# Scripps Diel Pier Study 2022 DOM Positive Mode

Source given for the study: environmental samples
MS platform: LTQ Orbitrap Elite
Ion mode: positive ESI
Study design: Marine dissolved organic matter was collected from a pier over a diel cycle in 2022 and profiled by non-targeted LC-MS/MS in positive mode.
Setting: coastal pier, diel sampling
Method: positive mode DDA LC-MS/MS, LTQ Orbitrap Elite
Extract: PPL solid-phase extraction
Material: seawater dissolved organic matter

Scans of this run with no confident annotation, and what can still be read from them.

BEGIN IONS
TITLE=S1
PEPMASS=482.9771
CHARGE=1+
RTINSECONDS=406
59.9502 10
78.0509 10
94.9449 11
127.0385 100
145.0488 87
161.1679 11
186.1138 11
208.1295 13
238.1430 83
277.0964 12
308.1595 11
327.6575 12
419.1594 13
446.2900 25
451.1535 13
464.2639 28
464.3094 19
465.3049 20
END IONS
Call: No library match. Formula: undetermined. Low-mass fragments fit 145.0488 C6H9O4+, 127.0385 C6H7O3+.

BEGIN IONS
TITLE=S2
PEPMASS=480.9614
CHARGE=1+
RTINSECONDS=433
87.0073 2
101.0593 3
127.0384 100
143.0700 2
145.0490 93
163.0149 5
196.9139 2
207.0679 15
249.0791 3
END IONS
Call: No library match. Formula: undetermined. Low-mass fragments fit 145.0490 C6H9O4+, 127.0384 C6H7O3+.

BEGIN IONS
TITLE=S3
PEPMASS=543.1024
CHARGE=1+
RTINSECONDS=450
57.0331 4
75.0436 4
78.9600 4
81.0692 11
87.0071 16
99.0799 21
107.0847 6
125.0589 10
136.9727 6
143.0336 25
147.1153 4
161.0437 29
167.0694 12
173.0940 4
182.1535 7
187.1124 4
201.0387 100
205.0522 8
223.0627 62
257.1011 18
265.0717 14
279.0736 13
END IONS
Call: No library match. Formula: undetermined. Low-mass fragments fit 161.0437 C6H9O5+, 143.0336 C6H7O4+, 125.0589 C7H9O2+, 107.0847 C8H11+, 99.0799 C6H11O+, 87.0071 C3H3O3+, 81.0692 C6H9+.
